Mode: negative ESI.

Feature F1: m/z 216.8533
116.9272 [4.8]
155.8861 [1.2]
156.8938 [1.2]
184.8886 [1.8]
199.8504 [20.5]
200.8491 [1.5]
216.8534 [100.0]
Likely inorganic or metal-containing ion. Observed at 2456 s. Energy setting: 21.5.

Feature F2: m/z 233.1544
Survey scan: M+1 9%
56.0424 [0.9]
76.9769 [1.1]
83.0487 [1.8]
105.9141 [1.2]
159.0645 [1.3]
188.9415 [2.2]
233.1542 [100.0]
Tentative composition C15H21O2-. This scan alone may not settle the call. Observed at 2456 s. Energy setting: 21.5.

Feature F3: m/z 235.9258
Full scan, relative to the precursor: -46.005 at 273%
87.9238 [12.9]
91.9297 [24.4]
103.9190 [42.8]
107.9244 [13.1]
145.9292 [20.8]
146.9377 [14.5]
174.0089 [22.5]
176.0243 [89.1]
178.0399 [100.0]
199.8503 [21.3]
Likely inorganic or metal-containing ion. Observed at 2456 s. Energy setting: 21.5.

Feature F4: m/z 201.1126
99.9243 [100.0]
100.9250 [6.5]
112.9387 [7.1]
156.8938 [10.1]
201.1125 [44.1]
Likely inorganic or metal-containing ion. The spectrum may be mixed. Observed at 2457 s. Energy setting: 21.5.

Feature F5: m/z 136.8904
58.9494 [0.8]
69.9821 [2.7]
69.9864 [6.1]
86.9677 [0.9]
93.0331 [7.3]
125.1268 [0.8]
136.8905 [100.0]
Likely inorganic or metal-containing ion. This scan alone may not settle the call. Observed at 2457 s. Energy setting: 21.5.

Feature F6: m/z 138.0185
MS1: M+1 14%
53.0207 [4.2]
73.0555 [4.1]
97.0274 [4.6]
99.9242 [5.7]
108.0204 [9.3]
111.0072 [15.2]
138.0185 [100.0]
Likely inorganic or metal-containing ion. This scan alone may not settle the call. Observed at 2458 s. Energy setting: 21.5.

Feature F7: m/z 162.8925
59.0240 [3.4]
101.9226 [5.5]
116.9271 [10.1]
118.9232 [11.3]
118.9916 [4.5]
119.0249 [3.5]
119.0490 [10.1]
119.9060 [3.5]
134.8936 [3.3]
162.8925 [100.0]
Likely inorganic or metal-containing ion. This scan alone may not settle the call. The spectrum may be mixed. Observed at 2458 s. Energy setting: 21.5.

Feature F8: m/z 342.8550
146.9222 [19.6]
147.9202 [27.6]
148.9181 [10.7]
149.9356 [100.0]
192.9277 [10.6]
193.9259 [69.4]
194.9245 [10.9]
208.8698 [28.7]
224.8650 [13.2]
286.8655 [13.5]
Likely inorganic or metal-containing ion. Observed at 2459 s. Energy setting: 21.5.

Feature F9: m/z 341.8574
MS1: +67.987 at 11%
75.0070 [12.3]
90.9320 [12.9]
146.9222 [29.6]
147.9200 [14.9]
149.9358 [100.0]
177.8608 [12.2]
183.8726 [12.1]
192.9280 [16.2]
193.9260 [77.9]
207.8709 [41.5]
Likely inorganic or metal-containing ion. Observed at 2459 s. Energy setting: 21.5.

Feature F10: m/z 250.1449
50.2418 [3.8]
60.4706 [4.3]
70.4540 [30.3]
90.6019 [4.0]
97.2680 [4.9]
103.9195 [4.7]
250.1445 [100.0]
Likely inorganic or metal-containing ion. This scan alone may not settle the call. Observed at 2460 s. Energy setting: 21.5.

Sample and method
Sample origin: Solanum lycopersicum
Instrument: Thermo Q Exactive Plus Orbitrap
Preparation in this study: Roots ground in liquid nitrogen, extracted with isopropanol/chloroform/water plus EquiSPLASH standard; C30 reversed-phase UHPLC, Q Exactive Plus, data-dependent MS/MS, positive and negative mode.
Sample: extract: isopropanol/chloroform/methanol lipid extraction; treatment: control (no waterlogging); method: C30 reversed phase, negative mode; strain: Moneymaker; material: roots
Study: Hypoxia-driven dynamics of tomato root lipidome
